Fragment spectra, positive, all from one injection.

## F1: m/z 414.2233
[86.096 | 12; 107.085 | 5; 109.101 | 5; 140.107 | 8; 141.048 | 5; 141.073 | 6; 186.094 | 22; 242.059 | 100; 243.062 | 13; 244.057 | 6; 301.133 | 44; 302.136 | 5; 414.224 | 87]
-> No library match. Formula: undetermined. Low-mass fragments fit 140.107 C8H14NO+, 86.096 C5H12N+. RT 8.0 min.

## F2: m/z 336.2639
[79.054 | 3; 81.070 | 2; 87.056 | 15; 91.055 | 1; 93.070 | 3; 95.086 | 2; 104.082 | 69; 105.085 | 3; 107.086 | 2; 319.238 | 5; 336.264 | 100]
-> C19H34N3O2+; most likely C19H33N3O2 as [M+H]+. No structure assigned. (p = 0.78). RT 8.4 min.
Assigned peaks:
- 79.054 C6H7+
- 87.056 C3H7N2O+
- 93.070 C7H9+
- 104.082 C3H10N3O+
- 319.238 C19H31N2O2+
- 336.264 C19H34N3O2+ (precursor)

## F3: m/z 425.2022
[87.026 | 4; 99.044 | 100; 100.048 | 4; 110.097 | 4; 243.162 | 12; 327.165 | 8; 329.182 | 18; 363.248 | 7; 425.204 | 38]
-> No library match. Formula: undetermined. Low-mass fragments fit 99.044 C5H7O2+. RT 8.4 min.

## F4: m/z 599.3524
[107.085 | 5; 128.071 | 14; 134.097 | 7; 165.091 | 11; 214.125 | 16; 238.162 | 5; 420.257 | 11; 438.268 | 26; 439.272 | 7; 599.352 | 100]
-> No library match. Formula: undetermined. Low-mass fragments fit 134.097 C9H12N+, 128.071 C6H10NO2+, 107.085 C8H11+. RT 8.5 min.

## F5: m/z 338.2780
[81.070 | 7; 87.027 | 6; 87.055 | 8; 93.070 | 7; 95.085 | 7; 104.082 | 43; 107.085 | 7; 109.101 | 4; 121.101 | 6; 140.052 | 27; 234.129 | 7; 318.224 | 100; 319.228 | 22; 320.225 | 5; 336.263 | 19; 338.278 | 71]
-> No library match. Formula: undetermined. Low-mass fragments fit 121.101 C9H13+, 107.085 C8H11+, 104.082 C3H10N3O+, 95.085 C7H11+, 93.070 C7H9+, 87.055 C3H7N2O+, 81.070 C6H9+. RT 8.6 min.

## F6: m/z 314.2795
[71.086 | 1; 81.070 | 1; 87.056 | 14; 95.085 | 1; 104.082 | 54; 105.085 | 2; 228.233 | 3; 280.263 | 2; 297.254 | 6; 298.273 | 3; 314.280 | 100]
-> Ion formula probably C17H36N3O2+. (p = 0.70). RT 8.8 min.
Assigned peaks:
- 87.056 C3H7N2O+
- 104.082 C3H10N3O+
- 228.233 C14H30NO+
- 297.254 C17H33N2O2+
- 314.280 C17H36N3O2+ (precursor)

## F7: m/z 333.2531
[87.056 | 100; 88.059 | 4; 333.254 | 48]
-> Ion formula probably C20H33N2O2+. Another ion of the same compound would help confirm this. (p = 0.75). RT 8.8 min.
Assigned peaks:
- 87.056 C3H7N2O+
- 333.254 C20H33N2O2+ (precursor)

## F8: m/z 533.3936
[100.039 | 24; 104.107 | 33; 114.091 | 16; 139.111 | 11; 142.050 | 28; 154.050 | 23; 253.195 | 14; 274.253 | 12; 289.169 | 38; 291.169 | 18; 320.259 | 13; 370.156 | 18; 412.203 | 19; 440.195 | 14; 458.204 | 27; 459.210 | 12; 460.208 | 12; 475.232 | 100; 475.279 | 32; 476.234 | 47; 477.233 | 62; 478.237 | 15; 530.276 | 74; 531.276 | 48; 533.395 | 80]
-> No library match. Formula: undetermined. Low-mass fragments fit 154.050 C7H8NO3+, 142.050 C6H8NO3+, 114.091 C6H12NO+, 104.107 C5H14NO+, 100.039 C4H6NO2+. RT 9.5 min.

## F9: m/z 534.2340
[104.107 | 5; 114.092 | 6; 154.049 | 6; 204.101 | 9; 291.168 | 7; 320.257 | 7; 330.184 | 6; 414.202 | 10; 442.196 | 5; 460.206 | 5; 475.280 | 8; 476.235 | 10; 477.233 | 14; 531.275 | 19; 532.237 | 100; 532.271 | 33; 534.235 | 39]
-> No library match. Formula: undetermined. Low-mass fragments fit 114.092 C6H12NO+, 104.107 C5H14NO+. RT 9.6 min.

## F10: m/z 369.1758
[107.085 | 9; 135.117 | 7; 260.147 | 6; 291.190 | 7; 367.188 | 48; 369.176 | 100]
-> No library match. Formula: undetermined. Low-mass fragments fit 135.117 C10H15+, 107.085 C8H11+. RT 9.7 min.

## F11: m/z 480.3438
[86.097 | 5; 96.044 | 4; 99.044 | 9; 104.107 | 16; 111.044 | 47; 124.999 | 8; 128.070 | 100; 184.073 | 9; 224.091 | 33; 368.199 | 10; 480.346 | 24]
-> C24H51NO6P+; most likely C24H50NO6P as [M+H]+. No structure assigned. Likely class: Glycerophospholipids. This scan alone may not settle the call. (p = 0.83). RT 9.7 min.
Assigned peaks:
- 86.097 C5H12N+
- 96.044 C5H6NO+
- 99.044 C5H7O2+
- 104.107 C5H14NO+
- 111.044 C6H7O2+
- 124.999 C2H6O4P+
- 128.070 C6H10NO2+
- 184.073 C5H15NO4P+
- 480.346 C24H51NO6P+ (precursor)

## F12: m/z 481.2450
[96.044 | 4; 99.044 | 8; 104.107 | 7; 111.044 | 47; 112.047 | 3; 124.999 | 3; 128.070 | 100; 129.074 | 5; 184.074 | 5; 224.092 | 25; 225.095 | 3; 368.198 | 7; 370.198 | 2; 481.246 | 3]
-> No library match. Formula: undetermined. Low-mass fragments fit 111.044 C6H7O2+, 104.107 C5H14NO+, 99.044 C5H7O2+. RT 9.8 min.

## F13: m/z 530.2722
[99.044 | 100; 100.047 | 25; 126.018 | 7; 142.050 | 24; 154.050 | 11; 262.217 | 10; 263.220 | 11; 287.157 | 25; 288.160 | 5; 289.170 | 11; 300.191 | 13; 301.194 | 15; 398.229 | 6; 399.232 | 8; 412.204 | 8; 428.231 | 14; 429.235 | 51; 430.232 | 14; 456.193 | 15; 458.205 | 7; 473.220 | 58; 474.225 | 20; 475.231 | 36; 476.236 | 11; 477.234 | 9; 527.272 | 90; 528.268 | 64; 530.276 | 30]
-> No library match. Formula: undetermined. Low-mass fragments fit 154.050 C7H8NO3+, 142.050 C6H8NO3+, 126.018 C5H4NO3+, 99.044 C5H7O2+. RT 9.9 min.

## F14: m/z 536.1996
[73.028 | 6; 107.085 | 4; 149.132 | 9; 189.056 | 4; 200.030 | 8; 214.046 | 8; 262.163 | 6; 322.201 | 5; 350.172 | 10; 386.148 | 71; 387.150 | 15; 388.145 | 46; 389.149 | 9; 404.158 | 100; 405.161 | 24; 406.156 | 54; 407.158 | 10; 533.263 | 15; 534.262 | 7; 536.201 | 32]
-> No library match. Formula: undetermined. Losses from the precursor: C5H8O4 to 404.158. Low-mass fragments fit 149.132 C11H17+, 73.028 C3H5O2+. RT 10.1 min.

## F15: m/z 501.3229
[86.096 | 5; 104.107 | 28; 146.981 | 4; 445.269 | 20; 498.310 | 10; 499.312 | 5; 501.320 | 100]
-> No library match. Formula: undetermined. Low-mass fragments fit 104.107 C5H14NO+, 86.096 C5H12N+. RT 10.3 min.

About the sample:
Source: Callyspongia (sponge)
Extract: dichloromethane-methanol (1:1)
Setting: Solomon Islands
Material: frozen sponge tissue
Method: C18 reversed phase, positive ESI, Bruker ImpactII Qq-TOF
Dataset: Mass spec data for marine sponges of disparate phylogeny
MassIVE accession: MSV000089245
